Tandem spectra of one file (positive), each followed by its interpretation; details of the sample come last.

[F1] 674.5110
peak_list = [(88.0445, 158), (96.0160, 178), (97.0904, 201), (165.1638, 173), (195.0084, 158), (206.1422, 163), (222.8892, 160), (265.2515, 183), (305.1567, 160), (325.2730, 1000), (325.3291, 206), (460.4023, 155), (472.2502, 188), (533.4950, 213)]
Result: Tentatively the lipid PE 32:0 (C37H74NO8P, [M+H-H2O]+). tR 8.5 min.

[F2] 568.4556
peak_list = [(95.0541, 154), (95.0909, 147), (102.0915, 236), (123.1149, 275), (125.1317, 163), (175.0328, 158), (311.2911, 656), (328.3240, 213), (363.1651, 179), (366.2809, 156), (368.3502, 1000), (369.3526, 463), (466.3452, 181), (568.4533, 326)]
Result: Ion formula probably C33H62NO6+. This scan alone may not settle the call. tR 8.5 min.

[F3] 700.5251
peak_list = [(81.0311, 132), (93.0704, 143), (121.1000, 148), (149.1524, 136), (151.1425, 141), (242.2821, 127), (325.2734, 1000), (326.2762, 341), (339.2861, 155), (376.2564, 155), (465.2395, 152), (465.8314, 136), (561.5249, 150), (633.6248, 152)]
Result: Ion formula probably C39H75NO7P+. This scan alone may not settle the call. tR 8.9 min.

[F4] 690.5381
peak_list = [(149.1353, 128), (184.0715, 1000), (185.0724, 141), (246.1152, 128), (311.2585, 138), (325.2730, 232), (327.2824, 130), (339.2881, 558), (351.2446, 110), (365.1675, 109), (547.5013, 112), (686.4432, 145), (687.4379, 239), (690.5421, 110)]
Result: Candidate ion formulas, none certain: C38H77NO7P+ (score 0.14, explains 69%). tR 9.3 min.

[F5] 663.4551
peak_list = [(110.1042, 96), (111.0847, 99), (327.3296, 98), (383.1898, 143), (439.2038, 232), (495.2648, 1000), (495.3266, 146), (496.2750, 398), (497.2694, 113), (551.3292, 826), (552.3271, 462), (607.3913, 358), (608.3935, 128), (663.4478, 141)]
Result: Tentatively Tris(2,4-di-tert-butylphenyl)phosphate, CC(C)(C)c1ccc(OP(=O)(Oc2ccc(C(C)(C)C)cc2C(C)(C)C)Oc2ccc(C(C)(C)C)cc2C(C)(C)C)c(C(C)(C)C)c1 or a related isomer (C42H63O4P, [M+H]+). Class: Organic phosphoric acids and derivatives. tR 9.3 min.
Structure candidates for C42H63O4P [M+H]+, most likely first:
  43% Tris(2,4-di-tert-butylphenyl)phosphate, CC(C)(C)c1ccc(OP(=O)(Oc2ccc(C(C)(C)C)cc2C(C)(C)C)Oc2ccc(C(C)(C)C)cc2C(C)(C)C)c(C(C)(C)C)c1
  5% tris(2,6-ditert-butylphenyl) phosphate, CC(C)(C)c1cccc(C(C)(C)C)c1OP(=O)(Oc1c(C(C)(C)C)cccc1C(C)(C)C)Oc1c(C(C)(C)C)cccc1C(C)(C)C
  4% tris(2,5-ditert-butylphenyl) phosphate, CC(C)(C)c1ccc(C(C)(C)C)c(OP(=O)(Oc2cc(C(C)(C)C)ccc2C(C)(C)C)Oc2cc(C(C)(C)C)ccc2C(C)(C)C)c1
  48% none of these
Assigned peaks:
  663.4478 = precursor
  607.3913 = C38H56O4P+ (loss of C4H8)
  551.3292 = C34H48O4P+
  495.2648 = C30H40O4P+
  439.2038 = C26H32O4P+

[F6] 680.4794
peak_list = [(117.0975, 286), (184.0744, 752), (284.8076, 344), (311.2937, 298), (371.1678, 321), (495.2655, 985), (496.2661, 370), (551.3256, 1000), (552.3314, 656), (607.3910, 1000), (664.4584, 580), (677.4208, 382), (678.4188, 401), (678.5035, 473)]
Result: Ion formula probably C42H67NO4P+. This scan alone may not settle the call. tR 9.5 min.

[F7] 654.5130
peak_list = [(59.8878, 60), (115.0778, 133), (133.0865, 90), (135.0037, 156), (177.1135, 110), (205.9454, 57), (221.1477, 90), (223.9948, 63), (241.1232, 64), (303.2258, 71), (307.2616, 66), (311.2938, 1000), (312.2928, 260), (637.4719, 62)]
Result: C34H72NO10+; most likely C34H68O10 as [M+NH4]+. No structure assigned. tR 9.5 min.
Structure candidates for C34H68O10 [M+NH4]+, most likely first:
  45% CCCCCCCCCCCCCCCCCC(=O)OCCOCCOCCOCCOCCOCCOCCOCCO
  6% CC(C)CCCCCCCCCCCCCCC(=O)OCCOCCOCCOCCOCCOCCOCCOCCO
  3% CCCCCCCCCC(=O)OCCOCCOCCOCCOCCOCCOCCOCCOCCCCCCCC
  46% none of these
Assigned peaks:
  311.2938 = C20H39O2+
  307.2616 = C20H35O2+
  241.1232 = C16H17O2+

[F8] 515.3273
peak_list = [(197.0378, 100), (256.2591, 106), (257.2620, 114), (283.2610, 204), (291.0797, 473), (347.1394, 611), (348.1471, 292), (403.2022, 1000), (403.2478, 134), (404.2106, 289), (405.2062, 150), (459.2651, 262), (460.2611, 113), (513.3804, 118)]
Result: C31H48O4P+; most likely C31H47O4P as [M+H]+. No structure assigned. tR 9.6 min.
Structure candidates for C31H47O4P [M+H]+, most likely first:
  6% CC(=O)CP(=O)(Oc1ccc(C(C)(C)C)cc1C(C)(C)C)Oc1ccc(C(C)(C)C)cc1C(C)(C)C (in silico)
  6% CC(C)(C)c1cc2c(c(C(C)(C)C)c1)OP(=O)(O)Oc1c(cc(C(C)(C)C)cc1C(C)(C)C)CCC2
  88% none of these
Assigned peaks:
  459.2651 = C27H40O4P+ (loss of C4H8)
  403.2022 = C23H32O4P+
  347.1394 = C19H24O4P+

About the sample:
Organism listed for the study: Homo sapiens
MS platform: maXis
Preparation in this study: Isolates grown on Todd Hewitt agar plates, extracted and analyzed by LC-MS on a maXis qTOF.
Medium: Todd Hewitt agar
Material: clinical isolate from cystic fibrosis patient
Study: CF Strains Todd Hewitt Agar
Repository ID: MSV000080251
